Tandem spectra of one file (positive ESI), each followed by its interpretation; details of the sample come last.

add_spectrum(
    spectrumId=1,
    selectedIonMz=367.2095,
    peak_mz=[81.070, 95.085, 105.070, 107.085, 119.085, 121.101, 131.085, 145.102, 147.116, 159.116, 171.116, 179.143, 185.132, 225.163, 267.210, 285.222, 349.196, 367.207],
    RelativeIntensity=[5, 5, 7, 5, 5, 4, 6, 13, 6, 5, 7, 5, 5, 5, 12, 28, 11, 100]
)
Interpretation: Candidate ion formulas, none certain: C24H31OS+ 0.14. Small ions: 145.102 C11H13+, 119.085 C9H11+, 105.070 C8H9+, 95.085 C7H11+, 81.070 C6H9+. It comes off at 3.7 min.

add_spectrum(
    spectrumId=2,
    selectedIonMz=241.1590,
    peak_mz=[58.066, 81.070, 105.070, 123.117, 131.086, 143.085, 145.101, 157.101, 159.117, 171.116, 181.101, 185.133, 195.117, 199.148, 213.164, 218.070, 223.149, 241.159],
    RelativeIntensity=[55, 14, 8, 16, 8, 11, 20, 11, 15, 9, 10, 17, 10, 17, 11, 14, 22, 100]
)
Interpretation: Precursor loses H2O to 223.149, CO to 213.164, C2H2O to 199.148, C2H6O to 195.117. Small ions: 171.116 C13H15+, 159.117 C12H15+, 157.101 C12H13+, 145.101 C11H13+, 143.085 C11H11+, 131.086 C10H11+, 123.117 C9H15+, 105.070 C8H9+, 81.070 C6H9+. It comes off at 3.8 min.

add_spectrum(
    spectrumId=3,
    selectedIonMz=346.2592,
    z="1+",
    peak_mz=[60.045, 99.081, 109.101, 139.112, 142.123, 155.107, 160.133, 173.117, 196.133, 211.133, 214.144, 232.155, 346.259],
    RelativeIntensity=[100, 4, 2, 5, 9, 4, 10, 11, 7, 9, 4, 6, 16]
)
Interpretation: Tentative composition C18H36NO5+. This scan alone may not settle the call. Estimated probability 0.83. It comes off at 3.8 min.
Peak assignments: 346.259: C18H36NO5+ (precursor) | 232.155: C11H22NO4+ | 214.144: C11H20NO3+ | 173.117: C9H17O3+ | 160.133: C8H18NO2+ | 155.107: C9H15O2+ | 142.123: C8H16NO+ | 139.112: C9H15O+ | 99.081: C6H11O+ | 60.045: C2H6NO+

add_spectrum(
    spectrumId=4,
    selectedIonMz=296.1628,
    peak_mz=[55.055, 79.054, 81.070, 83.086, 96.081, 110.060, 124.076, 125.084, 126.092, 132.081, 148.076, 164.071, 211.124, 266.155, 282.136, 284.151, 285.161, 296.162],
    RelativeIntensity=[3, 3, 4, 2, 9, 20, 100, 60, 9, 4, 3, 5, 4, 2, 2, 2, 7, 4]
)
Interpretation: Candidate ion formulas, none certain: C12H27NO5P+ 0.27. Small ions: 124.076 C7H10NO+, 110.060 C6H8NO+, 96.081 C6H10N+. It comes off at 3.9 min.

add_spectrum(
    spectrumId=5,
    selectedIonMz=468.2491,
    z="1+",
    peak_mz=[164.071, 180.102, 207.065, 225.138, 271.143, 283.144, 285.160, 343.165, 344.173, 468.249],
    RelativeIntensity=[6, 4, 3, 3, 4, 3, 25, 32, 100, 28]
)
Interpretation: Candidate ion formulas, none certain: C26H34N3O5+ 0.72; C22H40NNaO6P+ 0.08. The first would be C26H33N3O5 as [M+H]+. If C26H34N3O5+: peaks explained: 343.165 C19H23N2O4+, 285.160 C17H21N2O2+, 164.071 C9H10NO2+. It comes off at 3.9 min.

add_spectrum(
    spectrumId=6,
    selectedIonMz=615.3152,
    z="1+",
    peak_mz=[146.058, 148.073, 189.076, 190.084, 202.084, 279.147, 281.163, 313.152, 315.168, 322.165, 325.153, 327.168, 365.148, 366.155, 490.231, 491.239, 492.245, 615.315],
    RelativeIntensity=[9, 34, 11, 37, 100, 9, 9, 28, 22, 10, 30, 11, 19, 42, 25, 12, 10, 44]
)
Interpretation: [M+Na]+ of C33H44N4O6; best candidate, uncertain: Urobilinogen, CCC1=C(C)C(Cc2[nH]c(Cc3[nH]c(CC4NC(=O)C(C)=C4CC)c(C)c3CCC(=O)O)c(CCC(=O)O)c2C)NC1=O. Likely class: Tetrapyrroles and derivatives. Estimated probability 0.63. It comes off at 3.9 min.
Peak assignments: 615.315: C33H44N4NaO6+ (precursor) | 490.231: C26H33N3NaO5+ | 366.155: C19H23N2NaO4+• | 365.148: C19H22N2NaO4+ | 327.168: C17H24N2NaO3+ | 325.153: C17H22N2NaO3+ | 322.165: C17H24NO5+ | 315.168: C16H24N2NaO3+ | 313.152: C16H22N2NaO3+ | 281.163: C16H22N2NaO+ | 279.147: C16H20N2NaO+ | 202.084: C10H13NNaO2+ | 190.084: C9H13NNaO2+ | 148.073: C7H11NNaO+ | 146.058: C7H9NNaO+
Ranked candidates for C33H44N4O6 [M+Na]+: Urobilinogen, CCC1=C(C)C(Cc2[nH]c(Cc3[nH]c(CC4NC(=O)C(C)=C4CC)c(C)c3CCC(=O)O)c(CCC(=O)O)c2C)NC1=O 63% | CCC1=C(C)C(Cc2[nH]c(Cc3[nH]c(CC4NC(=O)C(CC)=C4C)c(C)c3CCC(=O)O)c(CCC(=O)O)c2C)NC1=O 4% | other 33%

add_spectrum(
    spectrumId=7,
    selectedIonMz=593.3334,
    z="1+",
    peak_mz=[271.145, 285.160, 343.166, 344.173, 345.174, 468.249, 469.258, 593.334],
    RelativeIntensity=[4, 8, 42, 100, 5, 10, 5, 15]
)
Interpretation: C33H45N4O6+; most likely C33H44N4O6 as [M+H]+. No structure assigned. Likely class: Tetrapyrroles and derivatives. Estimated probability 0.74. It comes off at 3.9 min.
Peak assignments: 593.334: C33H45N4O6+ (precursor) | 468.249: C26H34N3O5+ | 344.173: C19H24N2O4+• | 343.166: C19H23N2O4+ | 285.160: C17H21N2O2+ | 271.145: C16H19N2O2+
Ranked candidates for C33H44N4O6 [M+H]+: CCC1=C(C)C(Cc2[nH]c(C=C3N=C(CC4NC(=O)C(C)C4CC)C(C)=C3CCC(=O)O)c(CCC(=O)O)c2C)NC1=O (in silico) 16% | other 84%

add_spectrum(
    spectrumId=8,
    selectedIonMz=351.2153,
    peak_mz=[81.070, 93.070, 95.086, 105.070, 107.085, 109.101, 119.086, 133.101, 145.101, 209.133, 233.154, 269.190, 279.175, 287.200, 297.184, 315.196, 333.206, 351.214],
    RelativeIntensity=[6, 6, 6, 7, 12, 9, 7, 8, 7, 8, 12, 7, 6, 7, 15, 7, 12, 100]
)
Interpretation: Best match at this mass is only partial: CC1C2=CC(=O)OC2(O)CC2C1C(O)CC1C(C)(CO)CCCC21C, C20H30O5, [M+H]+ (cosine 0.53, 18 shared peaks). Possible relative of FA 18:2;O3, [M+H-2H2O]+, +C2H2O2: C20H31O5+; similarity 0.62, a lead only. Precursor loses H2O to 333.206, 3 H2O to 297.184, CH2O2 + H2O to 287.200. Small ions: 145.101 C11H13+, 133.101 C10H13+, 119.086 C9H11+, 109.101 C8H13+, 107.085 C8H11+, 105.070 C8H9+, 95.086 C7H11+, 93.070 C7H9+, 81.070 C6H9+. It comes off at 4.1 min.

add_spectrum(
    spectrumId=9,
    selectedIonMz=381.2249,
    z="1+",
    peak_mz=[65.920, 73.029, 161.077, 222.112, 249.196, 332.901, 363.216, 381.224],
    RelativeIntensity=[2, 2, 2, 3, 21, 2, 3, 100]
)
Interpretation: Tentative composition C19H34NaO6+. Another ion of the same compound would help confirm this. It comes off at 4.2 min.

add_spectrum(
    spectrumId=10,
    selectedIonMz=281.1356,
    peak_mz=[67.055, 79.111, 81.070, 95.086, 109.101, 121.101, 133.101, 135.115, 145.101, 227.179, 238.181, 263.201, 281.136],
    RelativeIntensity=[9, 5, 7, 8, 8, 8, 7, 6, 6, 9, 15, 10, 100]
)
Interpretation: Tentative composition C13H22NaO5+. Another ion of the same compound would help confirm this. Estimated probability 0.62. It comes off at 4.2 min.
Peak assignments: 281.136: C13H22NaO5+ (precursor) | 145.101: C11H13+ | 133.101: C10H13+ | 109.101: C8H13+ | 95.086: C7H11+ | 81.070: C6H9+ | 67.055: C5H7+

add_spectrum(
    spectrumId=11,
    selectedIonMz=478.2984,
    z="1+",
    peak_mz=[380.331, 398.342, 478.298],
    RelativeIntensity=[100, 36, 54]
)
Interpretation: Tentative composition C27H44NO4S+. Estimated probability 0.69. It comes off at 4.2 min.
Peak assignments: 478.298: C27H44NO4S+ (precursor) | 398.342: C27H44NO+ | 380.331: C27H42N+

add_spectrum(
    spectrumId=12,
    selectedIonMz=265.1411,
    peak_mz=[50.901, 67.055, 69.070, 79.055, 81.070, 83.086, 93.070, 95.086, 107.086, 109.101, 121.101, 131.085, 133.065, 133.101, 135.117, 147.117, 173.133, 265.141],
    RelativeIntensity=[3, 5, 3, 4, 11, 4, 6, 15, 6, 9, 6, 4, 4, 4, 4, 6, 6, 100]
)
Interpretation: C13H22NaO4+; most likely C13H22O4 as [M+Na]+. No structure assigned. Estimated probability 0.73. It comes off at 4.2 min.
Peak assignments: 265.141: C13H22NaO4+ (precursor) | 173.133: C13H17+ | 147.117: C11H15+ | 135.117: C10H15+ | 133.101: C10H13+ | 133.065: C9H9O+ | 131.085: C10H11+ | 109.101: C8H13+ | 107.086: C8H11+ | 95.086: C7H11+ | 93.070: C7H9+ | 83.086: C6H11+ | 81.070: C6H9+ | 79.055: C6H7+ | 69.070: C5H9+ | 67.055: C5H7+

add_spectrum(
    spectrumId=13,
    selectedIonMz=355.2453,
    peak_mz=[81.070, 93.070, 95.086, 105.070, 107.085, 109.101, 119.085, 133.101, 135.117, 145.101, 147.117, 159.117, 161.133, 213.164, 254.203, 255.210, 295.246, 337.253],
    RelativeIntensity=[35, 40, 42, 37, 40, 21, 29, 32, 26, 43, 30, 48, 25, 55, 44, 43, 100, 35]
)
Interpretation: Tentative composition C18H36NaO5+. Another ion of the same compound would help confirm this. Estimated probability 0.89. It comes off at 4.3 min.
Peak assignments: 213.164: C16H21+ | 161.133: C12H17+ | 159.117: C12H15+ | 147.117: C11H15+ | 145.101: C11H13+ | 135.117: C10H15+ | 133.101: C10H13+ | 119.085: C9H11+ | 109.101: C8H13+ | 107.085: C8H11+ | 105.070: C8H9+ | 95.086: C7H11+ | 93.070: C7H9+ | 81.070: C6H9+

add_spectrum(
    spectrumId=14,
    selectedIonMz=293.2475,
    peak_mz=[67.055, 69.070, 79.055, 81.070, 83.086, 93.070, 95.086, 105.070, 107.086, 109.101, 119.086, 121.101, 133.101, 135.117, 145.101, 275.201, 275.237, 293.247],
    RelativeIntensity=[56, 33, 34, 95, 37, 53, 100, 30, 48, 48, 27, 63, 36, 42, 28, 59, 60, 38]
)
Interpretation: A weak lead: FA 18:3 methyl ester, C19H32O2, [M+H]+. Estimated probability 0.56. It comes off at 4.3 min.
Peak assignments: 293.247: C19H33O2+ (precursor) | 275.237: C19H31O+ | 145.101: C11H13+ | 135.117: C10H15+ | 133.101: C10H13+ | 119.086: C9H11+ | 109.101: C8H13+ | 107.086: C8H11+ | 105.070: C8H9+ | 95.086: C7H11+ | 93.070: C7H9+ | 83.086: C6H11+ | 81.070: C6H9+ | 79.055: C6H7+ | 69.070: C5H9+ | 67.055: C5H7+

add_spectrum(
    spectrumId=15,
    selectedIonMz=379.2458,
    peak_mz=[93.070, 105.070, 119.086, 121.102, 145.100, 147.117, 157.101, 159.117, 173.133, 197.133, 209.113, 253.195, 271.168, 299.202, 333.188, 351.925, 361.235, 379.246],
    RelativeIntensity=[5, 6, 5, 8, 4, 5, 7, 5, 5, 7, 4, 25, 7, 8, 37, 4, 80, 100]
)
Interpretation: C20H36NaO5+; most likely C20H36O5 as [M+Na]+. No structure assigned. Estimated probability 0.71. It comes off at 4.3 min.
Peak assignments: 379.246: C20H36NaO5+ (precursor) | 361.235: C20H34NaO4+ | 253.195: C19H25+ | 197.133: C15H17+ | 173.133: C13H17+ | 159.117: C12H15+ | 157.101: C12H13+ | 147.117: C11H15+ | 145.100: C11H13+ | 119.086: C9H11+ | 105.070: C8H9+ | 93.070: C7H9+

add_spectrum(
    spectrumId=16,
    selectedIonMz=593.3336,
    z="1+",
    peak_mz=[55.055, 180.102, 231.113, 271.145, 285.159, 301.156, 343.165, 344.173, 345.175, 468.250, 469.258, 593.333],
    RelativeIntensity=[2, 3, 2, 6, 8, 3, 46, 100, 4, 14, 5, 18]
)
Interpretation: C33H45N4O6+; most likely C33H44N4O6 as [M+H]+. No structure assigned. Likely class: Tetrapyrroles and derivatives. Estimated probability 0.73. It comes off at 4.3 min.
Peak assignments: 593.333: C33H45N4O6+ (precursor) | 469.258: C28H37O6+ | 468.250: C26H34N3O5+ | 344.173: C19H24N2O4+• | 343.165: C19H23N2O4+ | 285.159: C17H21N2O2+ | 271.145: C16H19N2O2+
Ranked candidates for C33H44N4O6 [M+H]+: CCC1=C(C)C(Cc2[nH]c(C=C3N=C(CC4NC(=O)C(C)C4CC)C(C)=C3CCC(=O)O)c(CCC(=O)O)c2C)NC1=O (in silico) 16% | other 84%

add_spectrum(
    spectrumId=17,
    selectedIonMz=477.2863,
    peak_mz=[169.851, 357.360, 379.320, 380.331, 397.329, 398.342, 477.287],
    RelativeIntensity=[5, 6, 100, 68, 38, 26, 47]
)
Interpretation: Tentative composition C27H42NO4S+. The selected precursor is its M+1 isotope peak. It comes off at 4.3 min.

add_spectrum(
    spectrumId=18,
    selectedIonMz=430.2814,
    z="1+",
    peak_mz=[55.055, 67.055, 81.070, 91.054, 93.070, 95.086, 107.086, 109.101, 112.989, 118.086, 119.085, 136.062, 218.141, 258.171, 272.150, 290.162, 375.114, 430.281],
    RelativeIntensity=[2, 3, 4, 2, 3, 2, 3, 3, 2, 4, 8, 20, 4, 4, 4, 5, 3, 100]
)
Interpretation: Candidate ion formulas, none certain: C23H36N5O3+ 0.62. The first would be C23H35N5O3 as [M+H]+. If C23H36N5O3+: assigned ions: 290.162 C14H20N5O2+, 272.150 C14H18N5O+, 258.171 C14H20N5+, 218.141 C11H16N5+, 136.062 C5H6N5+, 119.085 C9H11+, 118.086 C5H12NO2+, 109.101 C8H13+, 107.086 C8H11+, 95.086 C7H11+, 93.070 C7H9+, 91.054 C7H7+, 81.070 C6H9+, 67.055 C5H7+, 55.055 C4H7+. It comes off at 4.4 min.

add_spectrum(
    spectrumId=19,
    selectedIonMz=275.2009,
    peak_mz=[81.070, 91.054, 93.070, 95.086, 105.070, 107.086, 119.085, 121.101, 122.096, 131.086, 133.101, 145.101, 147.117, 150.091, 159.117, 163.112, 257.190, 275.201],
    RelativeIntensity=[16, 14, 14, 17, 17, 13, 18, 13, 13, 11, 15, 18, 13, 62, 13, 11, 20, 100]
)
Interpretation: The ion is C18H27O2+. Estimated probability 1.00. It comes off at 4.4 min.
Peak assignments: 275.201: C18H27O2+ (precursor) | 257.190: C18H25O+ | 163.112: C11H15O+ | 159.117: C12H15+ | 147.117: C11H15+ | 145.101: C11H13+ | 133.101: C10H13+ | 131.086: C10H11+ | 119.085: C9H11+ | 107.086: C8H11+ | 105.070: C8H9+ | 95.086: C7H11+ | 93.070: C7H9+ | 91.054: C7H7+ | 81.070: C6H9+

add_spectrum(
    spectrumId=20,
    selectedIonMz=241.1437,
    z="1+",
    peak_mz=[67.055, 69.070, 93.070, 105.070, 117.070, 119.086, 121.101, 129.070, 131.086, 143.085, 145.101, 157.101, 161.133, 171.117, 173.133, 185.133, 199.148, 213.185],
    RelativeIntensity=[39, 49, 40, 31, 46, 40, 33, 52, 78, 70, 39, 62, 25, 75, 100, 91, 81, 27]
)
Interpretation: Tentative composition C13H21O4+. Estimated probability 0.53. It comes off at 4.4 min.
Peak assignments: 161.133: C12H17+ | 157.101: C12H13+ | 145.101: C11H13+ | 143.085: C11H11+ | 131.086: C10H11+ | 129.070: C10H9+ | 119.086: C9H11+ | 117.070: C9H9+ | 105.070: C8H9+ | 93.070: C7H9+ | 69.070: C5H9+ | 67.055: C5H7+

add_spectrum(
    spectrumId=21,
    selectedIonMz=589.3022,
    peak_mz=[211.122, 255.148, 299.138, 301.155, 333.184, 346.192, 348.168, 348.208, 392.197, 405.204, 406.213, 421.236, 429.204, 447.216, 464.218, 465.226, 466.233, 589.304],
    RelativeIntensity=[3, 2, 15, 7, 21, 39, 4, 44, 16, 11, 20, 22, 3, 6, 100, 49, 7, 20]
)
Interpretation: C33H41N4O6+; most likely C33H40N4O6 as [M+H]+. No structure assigned. Likely class: Tetrapyrroles and derivatives. Estimated probability 0.84. It comes off at 4.4 min.
Peak assignments: 589.304: C33H41N4O6+ (precursor) | 466.233: C26H32N3O5+ | 464.218: C26H30N3O5+ | 421.236: C25H31N3O3+• | 406.213: C24H28N3O3+ | 405.204: C24H27N3O3+• | 392.197: C23H26N3O3+ | 348.208: C22H26N3O+ | 346.192: C22H24N3O+ | 333.184: C23H25O2+ | 301.155: C17H21N2O3+ | 299.138: C17H19N2O3+
Ranked candidates for C33H40N4O6 [M+H]+: CC=C1C(=CC2=NC(=Cc3[nH]c(CC4NC(=O)C(CC)=C4C)c(C)c3CCC(=O)O)C(CCC(=O)O)=C2C)NC(=O)C1C (in silico) 10% | other 90%

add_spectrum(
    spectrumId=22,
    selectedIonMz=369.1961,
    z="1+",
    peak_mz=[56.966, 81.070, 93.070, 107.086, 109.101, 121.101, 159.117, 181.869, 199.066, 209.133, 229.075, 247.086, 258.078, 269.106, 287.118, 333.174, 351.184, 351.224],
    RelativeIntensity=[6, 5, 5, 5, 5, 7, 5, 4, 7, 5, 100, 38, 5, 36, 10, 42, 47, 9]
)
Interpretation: Likely metal adduct ion. Estimated probability 0.60. It comes off at 4.5 min.

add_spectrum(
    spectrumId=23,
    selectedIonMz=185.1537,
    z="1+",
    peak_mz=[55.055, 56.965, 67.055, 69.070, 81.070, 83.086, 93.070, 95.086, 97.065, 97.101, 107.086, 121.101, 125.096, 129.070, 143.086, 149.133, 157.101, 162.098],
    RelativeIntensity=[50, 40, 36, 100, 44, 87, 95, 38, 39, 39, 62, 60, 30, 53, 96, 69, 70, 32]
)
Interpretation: C11H21O2+; most likely C11H20O2 as [M+H]+. No structure assigned. Estimated probability 0.75. It comes off at 4.5 min.
Peak assignments: 149.133: C11H17+ | 125.096: C8H13O+ | 107.086: C8H11+ | 97.101: C7H13+ | 97.065: C6H9O+ | 95.086: C7H11+ | 93.070: C7H9+ | 83.086: C6H11+ | 81.070: C6H9+ | 69.070: C5H9+ | 67.055: C5H7+ | 55.055: C4H7+

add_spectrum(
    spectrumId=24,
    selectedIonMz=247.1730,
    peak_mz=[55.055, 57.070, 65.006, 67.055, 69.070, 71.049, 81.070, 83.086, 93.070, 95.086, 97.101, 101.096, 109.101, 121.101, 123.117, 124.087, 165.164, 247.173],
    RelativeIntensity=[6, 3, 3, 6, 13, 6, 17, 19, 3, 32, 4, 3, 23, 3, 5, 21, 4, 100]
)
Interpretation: Small ions: 101.096 C6H13O+, 97.101 C7H13+, 83.086 C6H11+, 71.049 C4H7O+, 69.070 C5H9+, 57.070 C4H9+, 55.055 C4H7+. It comes off at 4.5 min.

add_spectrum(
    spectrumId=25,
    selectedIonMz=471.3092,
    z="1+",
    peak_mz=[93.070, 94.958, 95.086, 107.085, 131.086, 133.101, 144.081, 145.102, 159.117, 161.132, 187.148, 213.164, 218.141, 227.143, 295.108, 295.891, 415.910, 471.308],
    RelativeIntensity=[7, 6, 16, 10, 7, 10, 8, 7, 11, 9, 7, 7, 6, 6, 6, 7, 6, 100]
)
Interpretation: The ion is C29H43O5+. This scan alone may not settle the call. Estimated probability 0.92. It comes off at 4.5 min.
Peak assignments: 471.308: C29H43O5+ (precursor) | 227.143: C16H19O+ | 213.164: C16H21+ | 187.148: C14H19+ | 161.132: C12H17+ | 159.117: C12H15+ | 145.102: C11H13+ | 133.101: C10H13+ | 131.086: C10H11+ | 107.085: C8H11+ | 95.086: C7H11+ | 93.070: C7H9+

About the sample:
Source given for the study: environmental samples
Mass spectrometer: Q Exactive
Sample: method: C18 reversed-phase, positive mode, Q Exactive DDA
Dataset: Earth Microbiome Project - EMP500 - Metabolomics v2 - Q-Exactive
